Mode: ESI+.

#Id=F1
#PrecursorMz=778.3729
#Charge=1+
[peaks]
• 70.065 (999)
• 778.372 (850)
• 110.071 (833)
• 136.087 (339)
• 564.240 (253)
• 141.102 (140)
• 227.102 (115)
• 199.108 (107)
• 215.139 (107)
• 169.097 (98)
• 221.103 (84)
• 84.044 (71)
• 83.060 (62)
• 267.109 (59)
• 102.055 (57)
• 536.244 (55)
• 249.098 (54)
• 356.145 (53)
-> C34H52N9O12+; most likely C34H51N9O12 as [M+H]+. No structure assigned. (p = 0.87). tR 3.1 min.
Assigned peaks: 70.065 C4H8N+; 83.060 C4H7N2+; 84.044 C4H6NO+; 102.055 C4H8NO2+; 110.071 C5H8N3+; 136.087 C7H10N3+; 141.102 C7H13N2O+; 169.097 C8H13N2O2+; 199.108 C9H15N2O3+; 215.139 C10H19N2O3+; 227.102 C10H15N2O4+; 778.372 C34H52N9O12+ (precursor)

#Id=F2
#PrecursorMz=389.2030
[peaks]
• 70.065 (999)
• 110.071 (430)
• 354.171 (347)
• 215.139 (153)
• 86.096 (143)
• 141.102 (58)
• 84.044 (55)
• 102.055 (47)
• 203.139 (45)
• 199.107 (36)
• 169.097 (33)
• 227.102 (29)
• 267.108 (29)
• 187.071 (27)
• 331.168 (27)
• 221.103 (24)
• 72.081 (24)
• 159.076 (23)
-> C16H29N4O7+; most likely C16H28N4O7 as [M+H]+. No structure assigned. This scan alone may not settle the call. (p = 0.92). tR 3.1 min.
Assigned peaks: 70.065 C4H8N+; 84.044 C4H6NO+; 86.096 C5H12N+; 102.055 C4H8NO2+; 110.071 C5H8N3+; 141.102 C7H13N2O+; 203.139 C9H19N2O3+ loss of C7H10N2O4; 215.139 C10H19N2O3+ loss of C6H10N2O4

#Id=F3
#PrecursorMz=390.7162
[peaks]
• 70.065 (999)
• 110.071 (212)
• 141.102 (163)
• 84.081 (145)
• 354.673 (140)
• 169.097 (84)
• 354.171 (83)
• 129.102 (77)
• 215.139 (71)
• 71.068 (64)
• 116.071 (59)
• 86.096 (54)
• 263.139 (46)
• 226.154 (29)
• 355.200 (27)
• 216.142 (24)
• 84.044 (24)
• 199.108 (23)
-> Fragments with one fitting formula: 129.102 C6H13N2O+, 116.071 C5H10NO2+, 86.096 C5H12N+, 84.081 C5H10N+, 70.065 C4H8N+. Possible markers: 70.065 (proline immonium). Formula: undetermined. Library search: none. tR 3.2 min.

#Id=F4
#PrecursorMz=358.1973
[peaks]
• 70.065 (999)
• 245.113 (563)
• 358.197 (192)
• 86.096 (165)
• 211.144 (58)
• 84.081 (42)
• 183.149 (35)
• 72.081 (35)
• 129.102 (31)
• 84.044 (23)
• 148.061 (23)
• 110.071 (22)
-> [M+H]+ of C16H27N3O6; a weak lead is Ile-Pro-Glu, CCC(C)C(N)C(=O)N1CCCC1C(=O)NC(CCC(=O)O)C(=O)O or something close to it. (p = 0.53). tR 3.2 min.
Assigned peaks: 70.065 C4H8N+; 84.081 C5H10N+; 86.096 C5H12N+; 211.144 C11H19N2O2+ loss of C5H9NO4; 245.113 C10H17N2O5+ loss of C6H11NO; 358.197 C16H28N3O6+ (precursor)
Possible structures for C16H27N3O6 [M+H]+ (probability): Ile-Pro-Glu, CCC(C)C(N)C(=O)N1CCCC1C(=O)NC(CCC(=O)O)C(=O)O, p=13%; Leu-Pro-Glu, CC(C)CC(N)C(=O)N1CCCC1C(=O)NC(CCC(=O)O)C(=O)O, p=10%; not listed, p=77%

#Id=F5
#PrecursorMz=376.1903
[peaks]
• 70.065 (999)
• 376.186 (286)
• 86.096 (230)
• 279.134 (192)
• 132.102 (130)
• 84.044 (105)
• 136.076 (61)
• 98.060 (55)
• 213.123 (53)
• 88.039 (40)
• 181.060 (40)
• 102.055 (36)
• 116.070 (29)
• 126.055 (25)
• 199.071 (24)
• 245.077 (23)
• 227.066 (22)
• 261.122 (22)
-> Fragments with one fitting formula: 86.096 C5H12N+, 84.044 C4H6NO+, 70.065 C4H8N+. Possible markers: 86.096 (leucine or isoleucine immonium), 70.065 (proline immonium). Formula candidates: C16H30N3O5S+ (score 0.28, explains 97%). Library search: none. tR 3.2 min.

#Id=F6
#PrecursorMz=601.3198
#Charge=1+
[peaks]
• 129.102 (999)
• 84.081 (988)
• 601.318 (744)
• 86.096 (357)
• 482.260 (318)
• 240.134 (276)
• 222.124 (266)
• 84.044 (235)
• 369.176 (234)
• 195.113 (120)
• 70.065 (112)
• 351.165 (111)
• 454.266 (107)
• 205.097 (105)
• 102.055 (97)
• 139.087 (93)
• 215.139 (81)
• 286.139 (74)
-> C26H45N6O10+; most likely C26H44N6O10 as [M+H]+. No structure assigned. Likely class: Polypeptides. (p = 0.89). tR 3.3 min.
Assigned peaks: 70.065 C4H8N+; 84.044 C4H6NO+; 84.081 C5H10N+; 86.096 C5H12N+; 102.055 C4H8NO2+; 129.102 C6H13N2O+; 139.087 C7H11N2O+; 195.113 C10H15N2O2+; 205.097 C11H13N2O2+; 215.139 C10H19N2O3+; 222.124 C11H16N3O2+; 240.134 C11H18N3O3+; 286.139 C12H20N3O5+; 482.260 C22H36N5O7+ loss of C4H9NO3; 601.318 C26H45N6O10+ (precursor)
Possible structures for C26H44N6O10 [M+H]+ (probability): CCC(C)C(NC(=O)C(CCC(=O)O)NC(=O)C(CCCCN)NC(=O)C1CCC(=O)N1)C(=O)NC(C(=O)O)C(C)O (in silico), p=12%; not listed, p=88%

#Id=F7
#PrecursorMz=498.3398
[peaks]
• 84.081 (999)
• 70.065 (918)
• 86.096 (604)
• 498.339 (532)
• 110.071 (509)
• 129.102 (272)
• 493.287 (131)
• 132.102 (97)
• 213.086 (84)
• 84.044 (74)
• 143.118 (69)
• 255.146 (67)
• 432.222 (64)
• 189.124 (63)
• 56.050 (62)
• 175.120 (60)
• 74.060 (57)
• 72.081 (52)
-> Fragments with one fitting formula: 132.102 C6H14NO2+, 129.102 C6H13N2O+, 86.096 C5H12N+, 84.081 C5H10N+, 84.044 C4H6NO+, 74.060 C3H8NO+, 72.081 C4H10N+, 70.065 C4H8N+, 56.050 C3H6N+. Possible markers: 86.096 (leucine or isoleucine immonium), 84.081 (lysine or pipecolate immonium), 70.065 (proline immonium). Formula: undetermined. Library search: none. tR 3.3 min.

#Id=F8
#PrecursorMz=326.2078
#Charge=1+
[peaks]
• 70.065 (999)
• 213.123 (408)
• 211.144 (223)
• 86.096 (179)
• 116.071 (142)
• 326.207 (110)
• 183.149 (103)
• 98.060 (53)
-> [M+H]+ of C16H27N3O4; a weak lead is Ile-Pro-Pro, CCC(C)C(N)C(=O)N1CCCC1C(=O)N1CCCC1C(=O)O or something close to it. Likely class: Polypeptides. (p = 0.57). tR 3.3 min.
Assigned peaks: 70.065 C4H8N+; 86.096 C5H12N+; 98.060 C5H8NO+; 116.071 C5H10NO2+; 183.149 C10H19N2O+ loss of C6H9NO3; 211.144 C11H19N2O2+ loss of C5H9NO2; 213.123 C10H17N2O3+ loss of C6H11NO; 326.207 C16H28N3O4+ (precursor)
Possible structures for C16H27N3O4 [M+H]+ (probability): Ile-Pro-Pro, CCC(C)C(N)C(=O)N1CCCC1C(=O)N1CCCC1C(=O)O, p=57%; Leu-Pro-Pro, CC(C)CC(N)C(=O)N1CCCC1C(=O)N1CCCC1C(=O)O, p=13%; not listed, p=30%

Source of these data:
Source: Homo sapiens
Acquired on: Q Exactive
Clinical group: cystic fibrosis
Treatment: before Trikafta
Title: Metabolome Dynamics after Trikafta Administration in Cystic Fibrosis
Tags: Cystic fibrosis, TRIKAFTA
